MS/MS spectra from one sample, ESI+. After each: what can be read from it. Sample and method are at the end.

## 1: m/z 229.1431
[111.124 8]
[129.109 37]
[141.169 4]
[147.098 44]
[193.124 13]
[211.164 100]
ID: The ion is C12H21O4+. A better scan would help confirm this. Much of the strong signal is not assigned to this ion. Eluted at 1.1 min.

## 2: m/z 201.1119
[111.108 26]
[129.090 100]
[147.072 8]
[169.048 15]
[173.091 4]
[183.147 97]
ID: Best ion formula, uncertain: C10H17O4+. A better scan would help confirm this. Much of the strong signal is not assigned to this ion. Eluted at 1.1 min.

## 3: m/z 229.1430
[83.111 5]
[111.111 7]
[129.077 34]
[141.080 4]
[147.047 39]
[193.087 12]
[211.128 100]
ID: Best ion formula, uncertain: C12H21O4+. A better scan would help confirm this. Much of the strong signal is not assigned to this ion. Eluted at 1.1 min.

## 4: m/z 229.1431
[83.096 6]
[111.080 6] = C7H11O+
[129.073 39]
[141.116 5]
[147.072 43]
[193.122 13] = C12H17O2+ (2 H2O lost)
[211.132 100] = C12H19O3+ (H2O lost)
ID: Best ion formula, uncertain: C12H21O4+. Eluted at 1.2 min.

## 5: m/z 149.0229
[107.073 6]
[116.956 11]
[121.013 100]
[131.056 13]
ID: Best ion formula, uncertain: C8H5O3+. A better scan would help confirm this. Much of the strong signal is not assigned to this ion. Eluted at 1.0 min.

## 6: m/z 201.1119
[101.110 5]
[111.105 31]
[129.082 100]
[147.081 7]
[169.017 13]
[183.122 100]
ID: Best ion formula, uncertain: C10H17O4+. A better scan would help confirm this. Much of the strong signal is not assigned to this ion. Eluted at 1.1 min.

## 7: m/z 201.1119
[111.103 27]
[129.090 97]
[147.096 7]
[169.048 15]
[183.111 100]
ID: Best ion formula, uncertain: C10H17O4+. A better scan would help confirm this. Eluted at 1.1 min.

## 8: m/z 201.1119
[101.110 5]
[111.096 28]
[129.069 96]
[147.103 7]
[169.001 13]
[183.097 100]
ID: Best ion formula, uncertain: C10H17O4+. A better scan would help confirm this. Much of the strong signal is not assigned to this ion. Eluted at 1.2 min.

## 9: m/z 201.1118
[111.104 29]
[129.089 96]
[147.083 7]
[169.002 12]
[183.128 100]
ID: Best ion formula, uncertain: C10H17O4+. A better scan would help confirm this. Much of the strong signal is not assigned to this ion. Eluted at 1.2 min.

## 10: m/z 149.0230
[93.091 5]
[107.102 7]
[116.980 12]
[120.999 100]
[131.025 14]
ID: Best ion formula, uncertain: C8H5O3+. A better scan would help confirm this. Much of the strong signal is not assigned to this ion. Eluted at 1.2 min.

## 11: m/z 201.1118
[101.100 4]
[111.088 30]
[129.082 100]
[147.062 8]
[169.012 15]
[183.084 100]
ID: Best ion formula, uncertain: C10H17O4+. A better scan would help confirm this. Much of the strong signal is not assigned to this ion. Eluted at 1.0 min.

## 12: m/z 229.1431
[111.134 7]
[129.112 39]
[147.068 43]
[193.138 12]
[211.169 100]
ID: Best ion formula, uncertain: C12H21O4+. A better scan would help confirm this. Much of the strong signal is not assigned to this ion. Eluted at 1.2 min.

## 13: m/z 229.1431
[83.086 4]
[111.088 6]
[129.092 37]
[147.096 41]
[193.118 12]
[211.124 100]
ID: Best ion formula, uncertain: C12H21O4+. A better scan would help confirm this. Much of the strong signal is not assigned to this ion. Eluted at 1.1 min.

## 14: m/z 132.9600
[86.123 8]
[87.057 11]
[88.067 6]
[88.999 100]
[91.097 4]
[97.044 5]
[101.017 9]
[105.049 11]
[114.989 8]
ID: Likely inorganic or metal-containing ion. A better scan would help confirm this. Eluted at 1.1 min.

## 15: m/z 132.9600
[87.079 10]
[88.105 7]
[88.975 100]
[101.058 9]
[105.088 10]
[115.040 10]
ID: Likely inorganic or metal-containing ion. A better scan would help confirm this. Eluted at 1.1 min.

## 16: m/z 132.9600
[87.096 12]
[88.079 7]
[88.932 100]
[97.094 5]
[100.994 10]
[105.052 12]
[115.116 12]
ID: Likely inorganic or metal-containing ion. A better scan would help confirm this. Eluted at 1.1 min.

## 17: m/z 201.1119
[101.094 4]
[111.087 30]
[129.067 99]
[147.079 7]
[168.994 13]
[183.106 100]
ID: Best ion formula, uncertain: C10H17O4+. A better scan would help confirm this. Much of the strong signal is not assigned to this ion. Eluted at 1.1 min.

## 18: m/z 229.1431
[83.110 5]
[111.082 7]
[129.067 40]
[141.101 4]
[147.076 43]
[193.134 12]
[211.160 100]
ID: Best ion formula, uncertain: C12H21O4+. A better scan would help confirm this. Much of the strong signal is not assigned to this ion. Eluted at 1.1 min.

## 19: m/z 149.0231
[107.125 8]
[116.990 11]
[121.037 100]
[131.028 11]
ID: Best ion formula, uncertain: C8H5O3+. A better scan would help confirm this. Much of the strong signal is not assigned to this ion. Eluted at 1.1 min.

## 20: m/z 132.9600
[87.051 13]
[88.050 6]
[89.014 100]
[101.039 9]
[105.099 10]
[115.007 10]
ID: Likely inorganic or metal-containing ion. A better scan would help confirm this. Eluted at 1.2 min.

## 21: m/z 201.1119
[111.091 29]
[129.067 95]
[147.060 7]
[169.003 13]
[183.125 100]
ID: Best ion formula, uncertain: C10H17O4+. A better scan would help confirm this. Much of the strong signal is not assigned to this ion. Eluted at 1.2 min.

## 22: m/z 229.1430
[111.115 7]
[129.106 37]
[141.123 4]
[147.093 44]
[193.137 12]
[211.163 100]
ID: Best ion formula, uncertain: C12H21O4+. A better scan would help confirm this. Much of the strong signal is not assigned to this ion. Eluted at 1.0 min.

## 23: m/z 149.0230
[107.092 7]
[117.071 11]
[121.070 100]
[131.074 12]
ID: Best ion formula, uncertain: C8H5O3+. A better scan would help confirm this. Much of the strong signal is not assigned to this ion. Eluted at 1.1 min.

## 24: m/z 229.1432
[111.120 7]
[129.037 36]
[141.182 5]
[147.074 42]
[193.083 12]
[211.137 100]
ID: Best ion formula, uncertain: C12H21O4+. A better scan would help confirm this. Much of the strong signal is not assigned to this ion. Eluted at 1.1 min.

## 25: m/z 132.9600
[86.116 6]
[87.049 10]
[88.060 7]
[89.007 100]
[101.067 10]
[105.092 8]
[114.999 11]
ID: Likely inorganic or metal-containing ion. A better scan would help confirm this. Eluted at 1.2 min.

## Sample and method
Species: Homo sapiens
Mass spectrometer: LTQ Orbitrap Velos (Thermo Scientific)
Preparation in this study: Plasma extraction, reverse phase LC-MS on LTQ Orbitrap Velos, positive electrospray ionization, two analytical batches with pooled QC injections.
Material: maternal plasma
Study: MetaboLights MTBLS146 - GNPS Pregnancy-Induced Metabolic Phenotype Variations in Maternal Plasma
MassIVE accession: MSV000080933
